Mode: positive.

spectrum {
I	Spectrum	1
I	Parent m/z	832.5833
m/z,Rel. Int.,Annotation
832.5825,999,C46H84NNaO8P+ (precursor)
830.5616,43,
776.6186,31,
775.5291,58,C43H77NaO8P+ (loss of C3H7N)
774.5082,161,C42H74NNaO8P+ (loss of C4H10)
773.5139,240,C43H75NaO8P+ (loss of C3H9N)
773.3800,32,
772.3289,32,
660.8892,33,
651.5196,59,
650.5161,133,
649.5161,387,
645.4824,35,
629.5406,32,
628.5312,48,
627.5147,64,
627.4255,34,
489.2482,31,
445.1205,69,
422.9622,31,
372.1030,46,
371.0974,112,
357.0664,52,
355.0739,69,
299.0557,35,
287.0869,31,
225.0447,41,
223.0742,39,
184.0731,445,
170.9114,31,
159.1440,31,
146.9827,294,C2H5NaO4P+
118.9744,31,C4NaO3+
101.0994,31,
96.0870,31,
86.0974,33,C5H12N+
}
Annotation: Best ion formula, uncertain: C46H84NNaO8P+. Class: Glycerophospholipids. Elutes at 13.1 min.

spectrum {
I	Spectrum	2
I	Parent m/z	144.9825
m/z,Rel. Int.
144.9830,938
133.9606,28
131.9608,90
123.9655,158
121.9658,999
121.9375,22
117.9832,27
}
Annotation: Reads as inorganic or metal-containing ion. Elutes at 13.1 min.

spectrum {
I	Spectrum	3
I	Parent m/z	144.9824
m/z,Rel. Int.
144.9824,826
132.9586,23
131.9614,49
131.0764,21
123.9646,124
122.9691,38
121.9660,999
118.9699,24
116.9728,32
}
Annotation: Reads as inorganic or metal-containing ion. Elutes at 13.2 min.

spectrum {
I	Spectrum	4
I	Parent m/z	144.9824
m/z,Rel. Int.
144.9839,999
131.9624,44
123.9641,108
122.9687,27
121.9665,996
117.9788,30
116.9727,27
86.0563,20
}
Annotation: Reads as inorganic or metal-containing ion. Elutes at 13.2 min.

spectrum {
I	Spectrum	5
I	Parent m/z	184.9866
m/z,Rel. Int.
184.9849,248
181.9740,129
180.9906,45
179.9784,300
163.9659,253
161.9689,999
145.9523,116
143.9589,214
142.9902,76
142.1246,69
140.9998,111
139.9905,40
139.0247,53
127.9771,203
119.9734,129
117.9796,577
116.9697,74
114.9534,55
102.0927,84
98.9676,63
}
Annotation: Reads as inorganic or metal-containing ion. Elutes at 13.2 min.

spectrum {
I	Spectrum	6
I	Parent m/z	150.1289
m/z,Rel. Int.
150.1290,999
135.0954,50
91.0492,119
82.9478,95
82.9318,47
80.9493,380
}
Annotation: Best ion formula, uncertain: C10H16N+. Elutes at 13.4 min.

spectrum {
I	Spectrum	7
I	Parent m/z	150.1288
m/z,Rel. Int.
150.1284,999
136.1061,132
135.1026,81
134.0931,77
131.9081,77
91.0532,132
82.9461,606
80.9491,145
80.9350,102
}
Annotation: Best ion formula, uncertain: C10H16N+. This scan alone may not settle the call. Elutes at 13.4 min.

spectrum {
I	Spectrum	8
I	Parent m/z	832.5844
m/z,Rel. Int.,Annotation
832.5837,999,C46H84NNaO8P+ (precursor)
830.5618,45,
830.5109,45,
829.5641,189,
828.9738,29,
828.5582,149,
822.5450,29,
774.5074,72,C42H74NNaO8P+ (loss of C4H10)
773.5836,25,C45H83NaO6P+ (loss of CHNO2)
773.5151,274,C43H75NaO8P+ (loss of C3H9N)
769.4805,38,
764.8240,28,
650.5202,128,
649.5209,322,
646.4872,27,
645.4892,44,
628.5445,30,
627.5330,87,
624.5239,25,
601.6750,25,
514.2520,26,C23H42NNaO8P+
508.7098,31,
489.2196,28,
341.3102,24,
226.9543,29,
203.1815,32,
190.8996,28,
184.0740,86,
166.1276,31,
157.1248,29,
147.1159,24,
146.9828,235,C2H5NaO4P+
137.0984,26,
131.0430,35,
90.9787,24,C3NaO2+
86.0960,54,C5H12N+
}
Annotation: C46H84NNaO8P+; most likely C46H84NO8P as [M+Na]+. No structure assigned. Class: Glycerophospholipids. Elutes at 13.7 min.

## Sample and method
Species: Mus musculus
Mass spectrometer: maXis
Study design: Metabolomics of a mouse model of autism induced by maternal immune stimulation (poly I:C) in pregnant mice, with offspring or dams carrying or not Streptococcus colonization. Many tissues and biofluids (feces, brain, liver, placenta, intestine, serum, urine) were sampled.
Treatment: poly I:C, no Streptococcus
Material: serum
Study: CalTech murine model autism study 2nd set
